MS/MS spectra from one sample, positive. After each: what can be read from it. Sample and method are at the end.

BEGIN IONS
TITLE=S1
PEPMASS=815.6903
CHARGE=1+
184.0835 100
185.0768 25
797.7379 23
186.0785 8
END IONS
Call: Best ion formula, uncertain: C47H94N2O6P+. What was isolated is the M+2 isotope of that ion. Confidence 0.51. RT 23.3 min.

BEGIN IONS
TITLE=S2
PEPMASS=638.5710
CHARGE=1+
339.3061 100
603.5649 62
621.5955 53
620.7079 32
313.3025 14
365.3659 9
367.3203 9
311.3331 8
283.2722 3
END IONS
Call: The ion is C39H76NO5+. A better scan would help confirm this. Much of the strong signal is not assigned to this ion. RT 23.4 min.

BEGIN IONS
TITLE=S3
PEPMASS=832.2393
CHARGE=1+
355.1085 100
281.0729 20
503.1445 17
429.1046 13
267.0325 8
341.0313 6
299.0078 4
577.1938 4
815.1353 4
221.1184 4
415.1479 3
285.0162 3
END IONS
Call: Reads as siloxane background ion. A better scan would help confirm this. Confidence 0.93. RT 23.5 min.

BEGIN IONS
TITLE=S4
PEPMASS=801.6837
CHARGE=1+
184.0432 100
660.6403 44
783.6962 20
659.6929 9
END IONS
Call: Probably PE-Cer 44:1;O2, C46H93N2O6P, as [M+H]+. A better scan would help confirm this. Confidence 0.77. RT 23.5 min.
Annotated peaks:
  660.6403 C40H87NO3P+

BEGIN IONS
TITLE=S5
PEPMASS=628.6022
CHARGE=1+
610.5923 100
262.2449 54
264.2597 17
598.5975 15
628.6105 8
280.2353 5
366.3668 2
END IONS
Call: C42H78NO2+; most likely C42H79NO3 as [M+H-H2O]+. No structure assigned. Confidence 0.81. RT 23.5 min.
Annotated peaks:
  610.5923 C42H76NO+

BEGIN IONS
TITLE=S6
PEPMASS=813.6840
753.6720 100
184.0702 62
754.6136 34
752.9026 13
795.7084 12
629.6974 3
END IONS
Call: Best ion formula, uncertain: C47H94N2O6P+. RT 23.6 min.

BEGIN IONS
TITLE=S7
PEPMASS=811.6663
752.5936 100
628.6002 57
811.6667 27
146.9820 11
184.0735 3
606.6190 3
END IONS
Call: Probably SM 40:0;O2, C45H93N2O6P, as [M+Na]+. Confidence 0.77. RT 23.6 min.
Annotated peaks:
  146.9820 C2H5NaO4P+
  752.5936 C42H84NNaO6P+
  811.6667 precursor

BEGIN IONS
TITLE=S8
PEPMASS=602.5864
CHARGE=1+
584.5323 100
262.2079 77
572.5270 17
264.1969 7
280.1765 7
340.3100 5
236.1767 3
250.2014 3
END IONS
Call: Reads as inorganic or metal-containing ion. Confidence 0.80. RT 23.6 min.

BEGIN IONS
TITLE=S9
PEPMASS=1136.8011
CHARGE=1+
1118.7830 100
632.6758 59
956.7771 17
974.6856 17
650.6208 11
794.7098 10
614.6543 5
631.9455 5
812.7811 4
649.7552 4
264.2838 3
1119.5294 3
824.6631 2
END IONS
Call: Best ion formula, uncertain: C60H114NO18+. A better scan would help confirm this. RT 23.7 min.

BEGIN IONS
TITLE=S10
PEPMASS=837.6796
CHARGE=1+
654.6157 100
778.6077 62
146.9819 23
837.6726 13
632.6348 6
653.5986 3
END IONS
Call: Probably SM 42:1;O2, C47H95N2O6P, as [M+Na]+. Confidence 0.83. RT 23.7 min.
Annotated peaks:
  146.9819 C2H5NaO4P+
  632.6348 C42H82NO2+
  778.6077 C44H86NNaO6P+
  837.6726 precursor

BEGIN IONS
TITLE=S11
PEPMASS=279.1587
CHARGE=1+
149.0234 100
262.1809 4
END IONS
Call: C16H23O4+; most likely C16H22O4 as [M+H]+. No structure assigned. Class: Benzene and substituted derivatives. Confidence 0.77. RT 23.8 min.
Structure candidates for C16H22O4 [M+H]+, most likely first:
  0.27 Dibutyl phthalate, CCCCOC(=O)c1ccccc1C(=O)OCCCC
  0.07 Diisobutyl phthalate, CC(C)COC(=O)c1ccccc1C(=O)OCC(C)C
  0.06 Octyl hydrogen phthalate, CCCCCCCCOC(=O)c1ccccc1C(=O)O
  0.60 something else
Annotated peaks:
  149.0234 C8H5O3+

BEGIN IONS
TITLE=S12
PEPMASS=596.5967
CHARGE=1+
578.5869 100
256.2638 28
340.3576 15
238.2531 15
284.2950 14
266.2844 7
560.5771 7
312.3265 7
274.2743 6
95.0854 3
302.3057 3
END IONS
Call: Probably Cer 38:0;O2, C38H77NO3, as [M+H]+. Confidence 0.82. RT 23.8 min.
Annotated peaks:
  238.2531 C16H32N+
  256.2638 C16H34NO+
  266.2844 C18H36N+
  274.2743 C16H36NO2+
  284.2950 C18H38NO+
  312.3265 C20H42NO+
  340.3576 C22H46NO+
  560.5771 C38H74NO+
  578.5869 C38H76NO2+

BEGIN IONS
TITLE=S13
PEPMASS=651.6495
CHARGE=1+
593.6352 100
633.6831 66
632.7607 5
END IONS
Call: Reads as inorganic or metal-containing ion. Confidence 0.80. RT 23.8 min.

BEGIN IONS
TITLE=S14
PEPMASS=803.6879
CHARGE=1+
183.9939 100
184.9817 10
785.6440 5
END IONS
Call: Best ion formula, uncertain: C46H94N2O6P+. What was isolated is the M+2 isotope of that ion. RT 23.9 min.

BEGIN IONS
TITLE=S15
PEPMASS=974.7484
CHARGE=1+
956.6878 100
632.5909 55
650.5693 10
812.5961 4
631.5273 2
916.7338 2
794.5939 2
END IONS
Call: Best ion formula, uncertain: C54H104NO13+. A better scan would help confirm this. Much of the strong signal is not assigned to this ion. RT 23.9 min.

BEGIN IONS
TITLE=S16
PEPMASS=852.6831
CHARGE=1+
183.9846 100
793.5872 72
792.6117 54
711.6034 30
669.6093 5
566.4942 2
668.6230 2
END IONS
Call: Best ion formula, uncertain: C50H95NO7P+. A better scan would help confirm this. Much of the strong signal is not assigned to this ion. RT 23.9 min.

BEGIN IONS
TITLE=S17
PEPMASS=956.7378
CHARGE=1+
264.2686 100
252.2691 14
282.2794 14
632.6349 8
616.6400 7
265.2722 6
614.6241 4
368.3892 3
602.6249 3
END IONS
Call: Tentatively the lipid Hex2Cer 42:1;O2 (C54H103NO13, [M+H-H2O]+). Confidence 0.67. RT 23.9 min.
Annotated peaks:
  252.2691 C17H34N+
  264.2686 C18H34N+
  282.2794 C18H36NO+
  614.6241 C42H80NO+
  616.6400 C42H82NO+
  632.6349 C42H82NO2+

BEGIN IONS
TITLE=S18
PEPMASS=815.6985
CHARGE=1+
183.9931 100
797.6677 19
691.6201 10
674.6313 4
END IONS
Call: Best ion formula, uncertain: C47H96N2O6P+. RT 24.0 min.

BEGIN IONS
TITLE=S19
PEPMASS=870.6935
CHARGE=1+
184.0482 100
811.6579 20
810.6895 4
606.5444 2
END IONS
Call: Best ion formula, uncertain: C50H97NO8P+. A better scan would help confirm this. RT 24.0 min.

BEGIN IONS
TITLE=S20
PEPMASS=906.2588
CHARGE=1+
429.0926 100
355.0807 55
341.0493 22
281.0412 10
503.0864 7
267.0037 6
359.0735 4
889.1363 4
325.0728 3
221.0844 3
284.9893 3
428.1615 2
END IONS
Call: Reads as siloxane background ion. A better scan would help confirm this. Confidence 0.93. RT 24.1 min.

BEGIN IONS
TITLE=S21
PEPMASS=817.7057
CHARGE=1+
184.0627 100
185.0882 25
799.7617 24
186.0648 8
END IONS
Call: Best ion formula, uncertain: C47H96N2O6P+. What was isolated is the M+2 isotope of that ion. RT 24.1 min.

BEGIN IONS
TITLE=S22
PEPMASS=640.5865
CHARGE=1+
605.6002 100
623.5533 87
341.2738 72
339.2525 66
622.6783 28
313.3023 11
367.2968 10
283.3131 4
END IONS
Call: Best ion formula, uncertain: C39H78NO5+. RT 24.2 min.

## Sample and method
Source: Homo sapiens
Mass spectrometer: LTQ Orbitrap Velos
Run details: strain: Huh7 cell line; material: cultured cells (lipid extract); method: positive ion mode lipidomics, LC-MS/MS; treatment: Zika virus infection; time: 48 h post infection
Data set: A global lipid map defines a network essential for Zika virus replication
